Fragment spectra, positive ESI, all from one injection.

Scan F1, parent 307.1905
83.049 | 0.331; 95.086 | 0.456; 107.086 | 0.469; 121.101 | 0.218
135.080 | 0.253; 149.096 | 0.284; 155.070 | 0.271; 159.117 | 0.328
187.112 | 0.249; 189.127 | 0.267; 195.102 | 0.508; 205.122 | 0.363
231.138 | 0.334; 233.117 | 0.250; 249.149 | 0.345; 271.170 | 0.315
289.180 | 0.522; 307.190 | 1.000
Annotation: Mass differences fit H2O to 289.180, 2 H2O to 271.170. Low-mass fragments fit 159.117 C12H15+, 155.070 C8H11O3+, 149.096 C10H13O+, 135.080 C9H11O+, 121.101 C9H13+, 107.086 C8H11+, 95.086 C7H11+, 83.049 C5H7O+. Formula: undetermined. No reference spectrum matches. RT 7.8 min.

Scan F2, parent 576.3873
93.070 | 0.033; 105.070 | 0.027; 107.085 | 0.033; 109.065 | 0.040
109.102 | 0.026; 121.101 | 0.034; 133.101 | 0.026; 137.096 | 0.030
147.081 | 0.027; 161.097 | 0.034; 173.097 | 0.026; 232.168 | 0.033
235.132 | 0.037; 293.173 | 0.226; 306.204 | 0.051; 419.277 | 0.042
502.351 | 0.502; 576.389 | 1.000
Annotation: Ion C31H55NNaO7+, likely [M+Na]+ of C31H55NO7; structure open. Estimated probability 0.86. RT 7.9 min.
Assigned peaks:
- 93.070 C7H9+
- 105.070 C8H9+
- 107.085 C8H11+
- 109.065 C7H9O+
- 109.102 C8H13+
- 121.101 C9H13+
- 133.101 C10H13+
- 137.096 C9H13O+
- 147.081 C10H11O+
- 161.097 C11H13O+
- 173.097 C12H13O+
- 232.168 C13H23NNaO+
- 235.132 C12H20NaO3+
- 293.173 C15H26NaO4+
- 306.204 C16H29NNaO3+
- 419.277 C23H40NaO5+
- 502.351 C28H49NNaO5+
- 576.389 C31H55NNaO7+ precursor

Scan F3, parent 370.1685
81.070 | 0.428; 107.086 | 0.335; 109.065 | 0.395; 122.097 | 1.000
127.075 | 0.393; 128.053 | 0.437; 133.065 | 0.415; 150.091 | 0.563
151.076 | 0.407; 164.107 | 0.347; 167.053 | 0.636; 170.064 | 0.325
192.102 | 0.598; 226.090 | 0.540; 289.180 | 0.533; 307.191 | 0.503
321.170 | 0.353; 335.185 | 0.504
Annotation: Ion C18H28NO5S+, likely [M+H]+ of C18H27NO5S; structure open. Estimated probability 0.74. RT 8.0 min.
Assigned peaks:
- 81.070 C6H9+
- 107.086 C8H11+
- 109.065 C7H9O+
- 122.097 C8H12N+
- 127.075 C7H11O2+
- 128.053 C6H10NS+
- 133.065 C9H9O+
- 150.091 C9H12NO+
- 151.076 C9H11O2+
- 164.107 C10H14NO+
- 167.053 C9H11OS+
- 170.064 C8H12NOS+
- 192.102 C11H14NO2+
- 226.090 C11H16NO2S+
- 289.180 C18H25O3+
- 307.191 C18H27O4+
- 321.170 C18H25O5+

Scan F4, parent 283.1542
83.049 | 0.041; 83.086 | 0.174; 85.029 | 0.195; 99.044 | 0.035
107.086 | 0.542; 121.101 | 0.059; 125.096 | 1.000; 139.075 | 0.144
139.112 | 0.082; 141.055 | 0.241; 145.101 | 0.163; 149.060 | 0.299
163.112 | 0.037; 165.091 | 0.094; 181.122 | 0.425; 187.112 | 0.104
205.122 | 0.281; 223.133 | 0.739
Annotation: Ion C15H23O5+, likely [M+H]+ of C15H22O5; structure open. Estimated probability 0.89. RT 7.8 min.
Assigned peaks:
- 83.049 C5H7O+
- 83.086 C6H11+
- 85.029 C4H5O2+
- 107.086 C8H11+
- 121.101 C9H13+
- 125.096 C8H13O+
- 139.075 C8H11O2+
- 139.112 C9H15O+
- 141.055 C7H9O3+
- 145.101 C11H13+
- 149.060 C9H9O2+
- 165.091 C10H13O2+
- 181.122 C11H17O2+
- 187.112 C13H15O+
- 205.122 C13H17O2+
- 223.133 C13H19O3+

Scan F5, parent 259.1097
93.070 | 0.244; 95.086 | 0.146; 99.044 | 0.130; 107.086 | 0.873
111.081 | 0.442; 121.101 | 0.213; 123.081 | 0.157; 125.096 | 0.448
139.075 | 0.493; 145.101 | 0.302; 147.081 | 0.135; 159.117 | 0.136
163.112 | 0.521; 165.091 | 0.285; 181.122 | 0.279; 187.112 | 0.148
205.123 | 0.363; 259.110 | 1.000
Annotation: Formula candidates: C12H20O4P+, score 0.74; C13H20ClO3+, score 0.17. If right, neutral C12H19O4P, [M+H]+. If C12H20O4P+: peaks explained: 163.112 C11H15O+, 159.117 C12H15+, 147.081 C10H11O+, 145.101 C11H13+, 125.096 C8H13O+, 123.081 C8H11O+, 121.101 C9H13+, 111.081 C7H11O+, 107.086 C8H11+, 95.086 C7H11+, 93.070 C7H9+. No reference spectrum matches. RT 7.5 min.

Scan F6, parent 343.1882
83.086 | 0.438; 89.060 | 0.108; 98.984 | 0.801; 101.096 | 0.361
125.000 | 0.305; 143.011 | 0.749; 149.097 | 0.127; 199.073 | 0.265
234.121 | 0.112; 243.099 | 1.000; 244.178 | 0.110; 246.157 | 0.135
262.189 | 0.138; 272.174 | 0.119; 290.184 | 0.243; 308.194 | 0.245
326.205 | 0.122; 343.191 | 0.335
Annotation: [M+H]+ of C14H31O7P; best candidate, uncertain: bis(2-butoxyethyl) 2-hydroxyethyl phosphate, CCCCOCCOP(=O)(OCCO)OCCOCCCC. Class: Organic phosphoric acids and derivatives. Estimated probability 0.57. RT 8.1 min.
Assigned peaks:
- 83.086 C6H11+
- 89.060 C4H9O2+
- 98.984 H4O4P+
- 101.096 C6H13O+
- 125.000 C2H6O4P+
- 143.011 C2H8O5P+
- 149.097 C10H13O+
- 199.073 C6H16O5P+
- 243.099 C8H20O6P+
- 343.191 C14H32O7P+ precursor
Possible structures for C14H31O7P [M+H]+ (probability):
- bis(2-butoxyethyl) 2-hydroxyethyl phosphate, CCCCOCCOP(=O)(OCCO)OCCOCCCC 57%
- CCCCOCCOCCOP(=O)(O)OCCOCCCC (in silico) 5%
- other 38%

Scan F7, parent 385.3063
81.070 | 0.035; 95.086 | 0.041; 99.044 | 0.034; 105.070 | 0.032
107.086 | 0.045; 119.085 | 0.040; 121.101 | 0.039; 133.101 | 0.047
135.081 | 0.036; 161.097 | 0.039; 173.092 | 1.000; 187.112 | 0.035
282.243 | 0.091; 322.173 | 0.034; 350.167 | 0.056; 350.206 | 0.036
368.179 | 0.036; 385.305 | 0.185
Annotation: Formula candidates: C21H41N2O4+, score 0.61. If right, neutral C21H40N2O4, [M+H]+. If C21H41N2O4+: assigned ions: 282.243 C17H32NO2+, 173.092 C7H13N2O3+, 133.101 C10H13+, 119.085 C9H11+, 107.086 C8H11+, 95.086 C7H11+. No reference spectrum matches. RT 7.6 min.

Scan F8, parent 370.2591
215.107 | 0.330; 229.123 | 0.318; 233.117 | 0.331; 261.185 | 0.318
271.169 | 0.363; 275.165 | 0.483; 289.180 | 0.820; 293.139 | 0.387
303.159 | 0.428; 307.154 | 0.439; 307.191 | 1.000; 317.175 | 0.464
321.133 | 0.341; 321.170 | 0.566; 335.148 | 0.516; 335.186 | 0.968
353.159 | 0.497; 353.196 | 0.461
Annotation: Ion C20H36NO5+, likely [M+NH4]+ of C20H32O5; structure open. RT 7.8 min.

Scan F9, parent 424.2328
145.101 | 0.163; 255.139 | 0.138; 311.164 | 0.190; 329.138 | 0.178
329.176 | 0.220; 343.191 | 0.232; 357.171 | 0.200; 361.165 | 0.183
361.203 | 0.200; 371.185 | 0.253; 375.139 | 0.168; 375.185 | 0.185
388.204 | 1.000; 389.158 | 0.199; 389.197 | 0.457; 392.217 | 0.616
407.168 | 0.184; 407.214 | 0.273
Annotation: Ion C22H34NO7+, likely [M+NH4]+ of C22H30O7; structure open. A better scan would help confirm this. Estimated probability 0.91. RT 7.6 min.
Assigned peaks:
- 145.101 C11H13+
- 311.164 C20H23O3+
- 329.138 C19H21O5+
- 329.176 C20H25O4+
- 343.191 C21H27O4+
- 357.171 C21H25O5+
- 361.165 C20H25O6+
- 371.185 C22H27O5+
- 389.197 C22H29O6+

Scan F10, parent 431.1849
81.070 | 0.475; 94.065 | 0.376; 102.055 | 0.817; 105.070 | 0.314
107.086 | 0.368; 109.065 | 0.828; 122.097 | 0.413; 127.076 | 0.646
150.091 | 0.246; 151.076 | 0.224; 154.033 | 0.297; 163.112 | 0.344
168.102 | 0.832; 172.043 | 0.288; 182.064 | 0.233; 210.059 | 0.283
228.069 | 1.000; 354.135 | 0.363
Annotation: Tentative composition C19H31N2O7S+. Estimated probability 0.64. RT 8.0 min.
Assigned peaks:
- 81.070 C6H9+
- 94.065 C6H8N+
- 102.055 C4H8NO2+
- 105.070 C8H9+
- 107.086 C8H11+
- 109.065 C7H9O+
- 122.097 C8H12N+
- 127.076 C7H11O2+
- 150.091 C9H12NO+
- 151.076 C9H11O2+
- 154.033 C7H8NOS+
- 163.112 C11H15O+
- 168.102 C9H14NO2+
- 172.043 C7H10NO2S+
- 182.064 C9H12NOS+
- 210.059 C10H12NO2S+
- 228.069 C10H14NO3S+

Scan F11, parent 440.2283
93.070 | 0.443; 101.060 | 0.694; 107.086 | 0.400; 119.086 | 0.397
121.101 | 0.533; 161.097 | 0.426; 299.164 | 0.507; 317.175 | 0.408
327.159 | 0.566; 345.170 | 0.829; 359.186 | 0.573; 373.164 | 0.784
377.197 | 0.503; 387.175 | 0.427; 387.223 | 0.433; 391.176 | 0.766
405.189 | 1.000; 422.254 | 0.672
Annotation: The ion is C22H34NO8+. Estimated probability 1.00. RT 8.0 min.
Assigned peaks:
- 93.070 C7H9+
- 101.060 C5H9O2+
- 107.086 C8H11+
- 119.086 C9H11+
- 121.101 C9H13+
- 161.097 C11H13O+
- 299.164 C19H23O3+
- 317.175 C19H25O4+
- 327.159 C20H23O4+
- 345.170 C20H25O5+
- 359.186 C21H27O5+
- 373.164 C21H25O6+
- 377.197 C21H29O6+
- 391.176 C21H27O7+

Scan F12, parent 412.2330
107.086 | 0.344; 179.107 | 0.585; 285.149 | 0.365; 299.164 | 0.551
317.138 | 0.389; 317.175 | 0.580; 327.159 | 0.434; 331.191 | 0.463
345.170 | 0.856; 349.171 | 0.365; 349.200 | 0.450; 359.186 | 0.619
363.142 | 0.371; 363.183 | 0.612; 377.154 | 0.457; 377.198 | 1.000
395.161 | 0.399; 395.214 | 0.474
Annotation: Ion C21H34NO7+, likely [M+NH4]+ of C21H30O7; structure open. Estimated probability 0.95. RT 7.9 min.
Assigned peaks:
- 107.086 C8H11+
- 179.107 C11H15O2+
- 285.149 C18H21O3+
- 299.164 C19H23O3+
- 317.138 C18H21O5+
- 317.175 C19H25O4+
- 327.159 C20H23O4+
- 331.191 C20H27O4+
- 345.170 C20H25O5+
- 359.186 C21H27O5+

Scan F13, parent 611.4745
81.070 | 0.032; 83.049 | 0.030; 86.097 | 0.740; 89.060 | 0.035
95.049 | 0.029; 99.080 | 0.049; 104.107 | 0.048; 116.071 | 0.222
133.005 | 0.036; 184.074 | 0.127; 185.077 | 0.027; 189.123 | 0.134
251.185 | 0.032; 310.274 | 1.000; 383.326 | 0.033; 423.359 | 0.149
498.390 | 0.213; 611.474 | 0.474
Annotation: Ion C33H63N4O6+, likely [M+H]+ of C33H62N4O6; structure open. Estimated probability 0.84. RT 7.7 min.
Assigned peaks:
- 86.097 C5H12N+
- 99.080 C6H11O+
- 104.107 C5H14NO+
- 116.071 C5H10NO2+
- 184.074 C9H12O4+•
- 189.123 C8H17N2O3+
- 310.274 C19H36NO2+
- 423.359 C25H47N2O3+
- 498.390 C27H52N3O5+
- 611.474 C33H63N4O6+ precursor

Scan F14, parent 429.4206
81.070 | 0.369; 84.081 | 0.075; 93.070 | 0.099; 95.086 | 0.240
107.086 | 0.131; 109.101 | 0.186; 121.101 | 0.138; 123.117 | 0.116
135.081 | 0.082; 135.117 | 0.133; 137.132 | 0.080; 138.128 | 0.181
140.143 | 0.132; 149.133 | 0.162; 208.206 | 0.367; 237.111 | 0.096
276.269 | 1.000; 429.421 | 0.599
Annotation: [M+H]+ of C29H52N2; a weak lead is CC(C)=CCNCCCCN(CC=C(C)C)CC1C(C)=CCC2C(C)(C)CCCC12C or something close to it. Estimated probability 0.50. RT 8.1 min.
Assigned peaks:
- 81.070 C6H9+
- 84.081 C5H10N+
- 93.070 C7H9+
- 95.086 C7H11+
- 107.086 C8H11+
- 109.101 C8H13+
- 121.101 C9H13+
- 123.117 C9H15+
- 135.117 C10H15+
- 137.132 C10H17+
- 138.128 C9H16N+
- 140.143 C9H18N+
- 149.133 C11H17+
- 208.206 C14H26N+
- 276.269 C19H34N+
- 429.421 C29H53N2+ precursor
Possible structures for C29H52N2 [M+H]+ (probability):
- CC(C)=CCNCCCCN(CC=C(C)C)CC1C(C)=CCC2C(C)(C)CCCC12C 19%
- CC(C)=CCCC(C)=CCCC(C)=CCNCCCCNCC=C(C)CCC=C(C)C (in silico) 10%
- other 71%

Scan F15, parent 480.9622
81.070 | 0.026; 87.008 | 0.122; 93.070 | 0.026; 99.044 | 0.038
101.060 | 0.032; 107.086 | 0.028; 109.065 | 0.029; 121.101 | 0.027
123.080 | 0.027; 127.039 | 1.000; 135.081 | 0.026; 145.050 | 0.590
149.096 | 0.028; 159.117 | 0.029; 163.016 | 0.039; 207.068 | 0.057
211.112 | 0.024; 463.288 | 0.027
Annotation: Low-mass fragments fit 145.050 C6H9O4+, 127.039 C6H7O3+, 87.008 C3H3O3+. Formula: undetermined. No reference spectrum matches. RT 7.8 min.

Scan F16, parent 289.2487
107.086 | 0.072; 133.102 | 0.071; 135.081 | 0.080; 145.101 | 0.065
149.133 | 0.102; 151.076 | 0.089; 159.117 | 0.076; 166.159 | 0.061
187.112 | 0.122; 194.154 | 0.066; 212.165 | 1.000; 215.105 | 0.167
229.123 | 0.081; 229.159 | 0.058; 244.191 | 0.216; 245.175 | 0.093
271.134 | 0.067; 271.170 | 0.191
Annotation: Tentative composition C15H33N2O3+. Estimated probability 0.64. RT 8.2 min.
Assigned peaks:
- 107.086 C8H11+
- 133.102 C10H13+
- 135.081 C9H11O+
- 145.101 C11H13+
- 149.133 C11H17+
- 151.076 C9H11O2+
- 194.154 C12H20NO+
- 212.165 C12H22NO2+
- 244.191 C13H26NO3+

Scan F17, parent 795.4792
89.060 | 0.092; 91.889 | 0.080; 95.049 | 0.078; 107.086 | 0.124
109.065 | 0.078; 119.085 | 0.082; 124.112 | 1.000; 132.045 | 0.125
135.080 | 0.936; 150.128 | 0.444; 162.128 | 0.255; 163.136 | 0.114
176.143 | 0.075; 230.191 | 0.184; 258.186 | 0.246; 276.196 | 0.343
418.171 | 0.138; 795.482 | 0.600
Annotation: Low-mass fragments fit 162.128 C11H16N+, 150.128 C10H16N+, 135.080 C9H11O+, 124.112 C8H14N+, 109.065 C7H9O+, 107.086 C8H11+, 95.049 C6H7O+, 89.060 C4H9O2+. Formula: undetermined. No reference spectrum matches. RT 7.4 min.

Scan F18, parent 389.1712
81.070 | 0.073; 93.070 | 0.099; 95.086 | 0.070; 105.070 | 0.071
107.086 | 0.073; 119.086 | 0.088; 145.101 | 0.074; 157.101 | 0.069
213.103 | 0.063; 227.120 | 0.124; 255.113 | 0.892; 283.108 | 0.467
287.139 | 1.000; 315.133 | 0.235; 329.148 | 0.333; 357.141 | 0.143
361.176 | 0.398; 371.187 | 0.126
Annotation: Ion C20H25N2O6+, likely [M+H]+ of C20H24N2O6; structure open. Estimated probability 0.89. RT 7.6 min.
Assigned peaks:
- 81.070 C6H9+
- 93.070 C7H9+
- 95.086 C7H11+
- 105.070 C8H9+
- 107.086 C8H11+
- 119.086 C9H11+
- 145.101 C11H13+
- 157.101 C12H13+
- 213.103 C13H13N2O+
- 255.113 C15H15N2O2+
- 283.108 C16H15N2O3+
- 287.139 C16H19N2O3+
- 315.133 C17H19N2O4+
- 361.176 C19H25N2O5+

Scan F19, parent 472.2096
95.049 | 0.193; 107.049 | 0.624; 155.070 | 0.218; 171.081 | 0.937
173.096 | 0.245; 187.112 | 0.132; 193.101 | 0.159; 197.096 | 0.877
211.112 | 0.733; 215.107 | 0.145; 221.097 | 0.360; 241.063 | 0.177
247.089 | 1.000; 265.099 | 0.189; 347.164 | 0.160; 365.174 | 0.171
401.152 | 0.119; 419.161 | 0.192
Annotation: Tentative composition C23H35ClNO7+. Estimated probability 0.65. RT 7.5 min.
Assigned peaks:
- 95.049 C6H7O+
- 107.049 C7H7O+
- 155.070 C8H11O3+
- 171.081 C12H11O+
- 173.096 C12H13O+
- 187.112 C13H15O+
- 193.101 C15H13+
- 197.096 C14H13O+
- 211.112 C15H15O+
- 215.107 C14H15O2+
- 221.097 C16H13O+
- 241.063 C12H14ClO3+
- 247.089 C15H16ClO+
- 265.099 C15H18ClO2+
- 347.164 C20H26ClNO2+•
- 401.152 C23H26ClO4+
- 419.161 C23H28ClO5+

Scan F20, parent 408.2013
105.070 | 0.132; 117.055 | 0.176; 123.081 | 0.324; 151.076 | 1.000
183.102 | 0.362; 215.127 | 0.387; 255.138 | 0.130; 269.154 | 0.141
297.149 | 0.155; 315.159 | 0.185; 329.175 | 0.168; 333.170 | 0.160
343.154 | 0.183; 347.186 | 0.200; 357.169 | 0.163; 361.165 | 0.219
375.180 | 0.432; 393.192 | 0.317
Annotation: Ion C21H30NO7+, likely [M+NH4]+ of C21H26O7; structure open. A better scan would help confirm this. Estimated probability 0.89. RT 7.7 min.
Assigned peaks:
- 105.070 C8H9+
- 117.055 C5H9O3+
- 123.081 C8H11O+
- 151.076 C9H11O2+
- 183.102 C10H15O3+
- 215.127 C11H19O4+
- 255.138 C17H19O2+
- 269.154 C18H21O2+
- 297.149 C19H21O3+
- 315.159 C19H23O4+
- 329.175 C20H25O4+
- 333.170 C19H25O5+
- 343.154 C20H23O5+
- 347.186 C20H27O5+
- 361.165 C20H25O6+

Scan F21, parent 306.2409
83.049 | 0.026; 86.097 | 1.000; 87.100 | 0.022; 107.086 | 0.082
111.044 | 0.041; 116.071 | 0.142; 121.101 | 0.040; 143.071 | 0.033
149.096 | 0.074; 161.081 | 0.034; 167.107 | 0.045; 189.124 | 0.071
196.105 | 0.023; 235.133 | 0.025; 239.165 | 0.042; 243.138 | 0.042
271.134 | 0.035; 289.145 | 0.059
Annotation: Low-mass fragments fit 116.071 C5H10NO2+, 107.086 C8H11+, 86.097 C5H12N+. Commonly read as 86.097 (leucine or isoleucine immonium), though other structures fit. Formula: undetermined. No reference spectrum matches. RT 7.7 min.

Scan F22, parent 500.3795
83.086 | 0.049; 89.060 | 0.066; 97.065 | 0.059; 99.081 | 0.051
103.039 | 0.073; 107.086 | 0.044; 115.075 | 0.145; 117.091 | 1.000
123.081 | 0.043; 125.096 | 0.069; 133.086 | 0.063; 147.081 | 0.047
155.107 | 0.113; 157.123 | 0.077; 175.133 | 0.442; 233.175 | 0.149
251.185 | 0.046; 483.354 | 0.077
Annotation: Likely PPG (8), CC(O)COC(C)COC(C)COC(C)COC(C)COC(C)COC(C)COC(C)CO (C24H50O9, [M+NH4]+). Class: Organooxygen compounds. Estimated probability 0.72. RT 7.6 min.
Assigned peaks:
- 83.086 C6H11+
- 89.060 C4H9O2+
- 97.065 C6H9O+
- 99.081 C6H11O+
- 103.039 C4H7O3+
- 107.086 C8H11+
- 115.075 C6H11O2+
- 117.091 C6H13O2+
- 123.081 C8H11O+
- 125.096 C8H13O+
- 133.086 C6H13O3+
- 147.081 C10H11O+
- 155.107 C9H15O2+
- 157.123 C9H17O2+
- 175.133 C9H19O3+
- 233.175 C12H25O4+
- 251.185 C12H27O5+
- 483.354 C24H51O9+
Possible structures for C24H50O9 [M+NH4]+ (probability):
- PPG (8), CC(O)COC(C)COC(C)COC(C)COC(C)COC(C)COC(C)COC(C)CO 72%
- OCCCOCCCOCCCOCCCOCCCOCCCOCCCOCCCO 5%
- CC(O)COC(C)COC(C)COC(C)COCC(C)OCC(C)OCC(C)OCC(C)O 4%
- other 19%

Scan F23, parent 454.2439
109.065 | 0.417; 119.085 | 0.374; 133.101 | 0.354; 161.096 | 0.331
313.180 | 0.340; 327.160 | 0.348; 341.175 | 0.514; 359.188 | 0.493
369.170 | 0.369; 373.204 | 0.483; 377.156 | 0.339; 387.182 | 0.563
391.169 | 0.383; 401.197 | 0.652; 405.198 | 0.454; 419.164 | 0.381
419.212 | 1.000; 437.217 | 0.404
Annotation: Ion C23H36NO8+, likely [M+NH4]+ of C23H32O8; structure open. Class: Prenol lipids. Estimated probability 0.94. RT 7.6 min.
Assigned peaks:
- 109.065 C7H9O+
- 119.085 C9H11+
- 133.101 C10H13+
- 161.096 C11H13O+
- 313.180 C20H25O3+
- 327.160 C20H23O4+
- 341.175 C21H25O4+
- 369.170 C22H25O5+
- 387.182 C22H27O6+
- 401.197 C23H29O6+
- 437.217 C23H33O8+

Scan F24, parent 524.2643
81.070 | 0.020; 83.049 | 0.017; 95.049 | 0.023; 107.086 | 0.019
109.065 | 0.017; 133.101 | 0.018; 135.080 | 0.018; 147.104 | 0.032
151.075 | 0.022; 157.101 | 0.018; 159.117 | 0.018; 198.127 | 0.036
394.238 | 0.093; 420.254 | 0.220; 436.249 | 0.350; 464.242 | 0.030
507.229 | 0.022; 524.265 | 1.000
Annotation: Formula candidates: C30H38NO7+, score 0.70. If right, neutral C30H37NO7, [M+H]+. If C30H38NO7+: peaks explained: 436.249 C27H34NO4+, 420.254 C27H34NO3+, 394.238 C25H32NO3+, 198.127 C14H16N+, 159.117 C12H15+, 157.101 C12H13+, 151.075 C9H11O2+, 135.080 C9H11O+, 133.101 C10H13+, 109.065 C7H9O+, 107.086 C8H11+, 95.049 C6H7O+, 83.049 C5H7O+, 81.070 C6H9+. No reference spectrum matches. RT 7.5 min.

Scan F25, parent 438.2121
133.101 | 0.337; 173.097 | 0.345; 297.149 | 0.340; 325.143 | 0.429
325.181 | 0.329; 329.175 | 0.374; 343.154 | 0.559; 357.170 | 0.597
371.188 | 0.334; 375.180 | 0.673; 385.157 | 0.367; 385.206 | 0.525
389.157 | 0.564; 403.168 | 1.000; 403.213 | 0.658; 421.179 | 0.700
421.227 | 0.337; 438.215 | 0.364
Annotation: Ion C22H32NO8+, likely [M+NH4]+ of C22H28O8; structure open. Estimated probability 0.94. RT 7.5 min.
Assigned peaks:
- 133.101 C10H13+
- 173.097 C12H13O+
- 297.149 C19H21O3+
- 325.143 C20H21O4+
- 325.181 C21H25O3+
- 329.175 C20H25O4+
- 343.154 C20H23O5+
- 357.170 C21H25O5+
- 375.180 C21H27O6+
- 438.215 C22H32NO8+ precursor

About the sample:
Source given for the study: Ocean Environmental Samples
Instrument: Q Exactive
This injection: method: Q Exactive
Title: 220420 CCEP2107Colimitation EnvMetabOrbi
